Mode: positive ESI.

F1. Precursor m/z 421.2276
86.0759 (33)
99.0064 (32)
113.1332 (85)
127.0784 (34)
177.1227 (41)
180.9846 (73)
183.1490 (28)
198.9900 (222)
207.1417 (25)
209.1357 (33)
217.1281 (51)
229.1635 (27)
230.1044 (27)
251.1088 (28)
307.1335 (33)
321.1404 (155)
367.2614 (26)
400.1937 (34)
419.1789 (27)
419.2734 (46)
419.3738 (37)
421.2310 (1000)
Composition C18H39NaO7P+; not identified further. This ion alone may not settle the call. tR 366 s.

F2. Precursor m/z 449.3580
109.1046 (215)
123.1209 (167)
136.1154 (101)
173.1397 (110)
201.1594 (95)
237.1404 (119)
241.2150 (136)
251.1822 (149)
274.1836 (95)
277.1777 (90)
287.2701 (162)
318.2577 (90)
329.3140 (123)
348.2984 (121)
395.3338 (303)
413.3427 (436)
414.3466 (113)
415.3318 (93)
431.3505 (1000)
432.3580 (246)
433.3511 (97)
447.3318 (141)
Ion formula probably C28H49O4+. tR 381 s.
Annotated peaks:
- 431.3505 C28H47O3+ (H2O lost)
- 413.3427 C28H45O2+ (2 H2O lost)
- 395.3338 C28H43O+ (3 H2O lost)
- 277.1777 C17H25O3+ (C11H24O lost)
- 241.2150 C15H29O2+

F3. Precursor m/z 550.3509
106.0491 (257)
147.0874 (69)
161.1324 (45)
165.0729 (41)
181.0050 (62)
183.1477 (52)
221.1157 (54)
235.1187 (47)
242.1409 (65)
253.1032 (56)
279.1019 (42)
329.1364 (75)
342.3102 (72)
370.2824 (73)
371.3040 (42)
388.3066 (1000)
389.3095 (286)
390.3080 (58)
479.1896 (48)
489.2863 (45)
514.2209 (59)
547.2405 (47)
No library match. No formula scored well. Losses from the precursor: C6H10O5 to 388.3066. Small ions: 106.0491 C3H8NO3+. tR 367 s.

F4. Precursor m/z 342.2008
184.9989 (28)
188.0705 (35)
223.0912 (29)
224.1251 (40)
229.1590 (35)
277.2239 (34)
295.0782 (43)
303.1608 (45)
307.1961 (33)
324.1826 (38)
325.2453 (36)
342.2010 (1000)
Composition C19H29NNaO3+; not identified further. This ion alone may not settle the call. tR 345 s.

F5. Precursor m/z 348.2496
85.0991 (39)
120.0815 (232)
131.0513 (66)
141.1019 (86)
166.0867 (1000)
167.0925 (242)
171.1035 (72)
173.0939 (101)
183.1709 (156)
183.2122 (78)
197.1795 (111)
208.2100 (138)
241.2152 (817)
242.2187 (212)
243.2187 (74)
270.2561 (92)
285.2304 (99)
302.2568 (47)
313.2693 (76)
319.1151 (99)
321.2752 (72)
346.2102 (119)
Ion formula probably C21H34NO3+. tR 381 s.
Annotated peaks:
- 241.2152 C15H29O2+ (C6H5NO lost)
- 183.2122 C13H27+ (C8H7NO3 lost)
- 171.1035 C9H15O3+ (C12H19N lost)
- 166.0867 C9H12NO2+ (C12H22O lost)
- 120.0815 C8H10N+

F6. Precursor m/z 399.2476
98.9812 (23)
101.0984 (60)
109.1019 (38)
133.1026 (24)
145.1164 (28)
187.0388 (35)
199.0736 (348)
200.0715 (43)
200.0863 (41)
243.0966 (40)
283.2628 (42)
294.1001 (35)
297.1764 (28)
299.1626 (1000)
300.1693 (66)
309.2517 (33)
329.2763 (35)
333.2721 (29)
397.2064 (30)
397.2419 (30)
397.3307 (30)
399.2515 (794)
[M+H]+ of C18H39O7P; best candidate, uncertain: Tri(butoxyethyl)phosphate, CCCCOCCOP(=O)(OCCOCCCC)OCCOCCCC. Class: Organic phosphoric acids and derivatives. tR 368 s.
Annotated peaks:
- 399.2515 C18H40O7P+ precursor
- 299.1626 C12H28O6P+ (C6H12O lost)
- 199.0736 C6H16O5P+
Possible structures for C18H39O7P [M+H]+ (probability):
- Tri(butoxyethyl)phosphate, CCCCOCCOP(=O)(OCCOCCCC)OCCOCCCC 0.68
- tris[1-(2-methylpropoxy)ethyl] phosphate, CC(C)COC(C)OP(=O)(OC(C)OCC(C)C)OC(C)OCC(C)C 0.10
- other 0.22

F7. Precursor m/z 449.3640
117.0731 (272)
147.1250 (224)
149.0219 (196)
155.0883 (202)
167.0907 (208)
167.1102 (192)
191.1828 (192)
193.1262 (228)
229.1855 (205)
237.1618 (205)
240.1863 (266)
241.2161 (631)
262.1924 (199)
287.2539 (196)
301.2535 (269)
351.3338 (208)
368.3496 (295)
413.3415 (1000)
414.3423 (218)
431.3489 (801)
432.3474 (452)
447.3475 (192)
Ion formula probably C25H50N2NaO3+. This ion alone may not settle the call. tR 381 s.

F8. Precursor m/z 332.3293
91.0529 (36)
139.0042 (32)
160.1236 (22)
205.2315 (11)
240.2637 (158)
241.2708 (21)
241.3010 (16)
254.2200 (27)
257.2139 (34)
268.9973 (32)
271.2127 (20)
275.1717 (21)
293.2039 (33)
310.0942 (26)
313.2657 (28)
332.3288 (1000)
Composition C23H42N+; not identified further. tR 371 s.

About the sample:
Source: Staphylococcus aureus
Instrument: maXis
Preparation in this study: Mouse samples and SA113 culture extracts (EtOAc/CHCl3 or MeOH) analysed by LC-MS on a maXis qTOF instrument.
Strain: SA113
Extract: methanol
Title: Staphylococcus aureus SA113 - Mice atopic dermatitis experiments
